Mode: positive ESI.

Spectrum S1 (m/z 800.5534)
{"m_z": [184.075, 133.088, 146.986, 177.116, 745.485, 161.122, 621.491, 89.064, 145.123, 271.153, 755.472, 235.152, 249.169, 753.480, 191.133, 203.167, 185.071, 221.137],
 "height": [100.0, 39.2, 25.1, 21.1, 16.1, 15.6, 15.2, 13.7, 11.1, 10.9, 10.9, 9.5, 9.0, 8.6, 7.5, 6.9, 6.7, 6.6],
 "assignment": ["", "", "", "", "", "", "", "", "C8H17O2+", "C14H23O5+", "", "C11H23O5+", "C12H25O5+", "", "", "", "", ""]}
-> Tentatively the lipid PC 34:0 (C42H84NO8P, [M+K]+). This ion alone may not settle the call. Confidence 0.55. Retention 9.3 min.

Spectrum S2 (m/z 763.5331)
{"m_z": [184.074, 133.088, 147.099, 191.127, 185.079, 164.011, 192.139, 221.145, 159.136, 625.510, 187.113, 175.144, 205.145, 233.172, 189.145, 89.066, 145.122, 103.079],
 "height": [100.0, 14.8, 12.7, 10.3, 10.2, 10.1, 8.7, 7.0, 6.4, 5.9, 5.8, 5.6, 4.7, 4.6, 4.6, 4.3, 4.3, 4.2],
 "assignment": ["C5H15NO4P+", "", "", "C9H19O4+", "", "C4H7NO4P+", "C12H18NO+", "", "", "", "C13H15O+", "C8H19N2O2+", "", "", "", "", "C8H17O2+", ""]}
-> Tentatively the lipid SM 38:7;O3 (C43H75N2O7P, [M+H]+). Confidence 0.58. Retention 9.8 min.

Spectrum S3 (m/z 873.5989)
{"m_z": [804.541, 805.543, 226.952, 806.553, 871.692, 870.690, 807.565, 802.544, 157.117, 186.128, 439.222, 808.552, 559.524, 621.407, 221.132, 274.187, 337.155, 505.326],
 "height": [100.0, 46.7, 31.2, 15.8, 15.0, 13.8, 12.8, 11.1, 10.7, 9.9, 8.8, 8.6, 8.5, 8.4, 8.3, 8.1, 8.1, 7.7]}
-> No annotation. Retention 10.7 min.

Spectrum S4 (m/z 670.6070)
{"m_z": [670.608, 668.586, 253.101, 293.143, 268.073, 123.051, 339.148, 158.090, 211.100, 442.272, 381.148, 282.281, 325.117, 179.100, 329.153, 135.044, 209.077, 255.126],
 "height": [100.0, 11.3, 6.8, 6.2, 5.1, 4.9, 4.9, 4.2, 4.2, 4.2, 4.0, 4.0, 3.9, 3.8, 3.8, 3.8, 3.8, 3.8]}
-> Best ion formula, uncertain: C42H81NNaO3+. This ion alone may not settle the call. Retention 12.6 min.

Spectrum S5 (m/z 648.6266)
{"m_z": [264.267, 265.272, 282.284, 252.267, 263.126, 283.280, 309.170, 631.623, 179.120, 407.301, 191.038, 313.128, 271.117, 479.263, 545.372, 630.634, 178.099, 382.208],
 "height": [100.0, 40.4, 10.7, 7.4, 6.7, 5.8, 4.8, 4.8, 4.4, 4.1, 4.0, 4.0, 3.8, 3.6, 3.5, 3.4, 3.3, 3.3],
 "assignment": ["C18H34N+", "", "", "C17H34N+", "", "", "", "", "", "", "", "", "", "", "", "", "", ""]}
-> Tentatively the lipid Cer 42:2;O2 (C42H81NO3, [M+H]+). This scan alone may not settle the call. Confidence 0.68. Retention 12.7 min.

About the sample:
Sample origin: Mus musculus
Mass spectrometer: maXis 4G
Study design: Mice were gavaged with vehicle or bile acids (glycocholic, taurocholic, a mix of novel phenylalanocholic, leucocholic and tyrosocholic acids, and PLT). Feces, blood and gut and liver tissues were sampled to follow bile acid metabolism and distribution.
Preparation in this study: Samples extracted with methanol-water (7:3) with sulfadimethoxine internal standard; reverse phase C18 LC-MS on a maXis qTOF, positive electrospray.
Sample: extract: methanol-water (7:3); material: feces; treatment: PLT bile acid gavage
Data set: Bile acids gavage experiment
Repository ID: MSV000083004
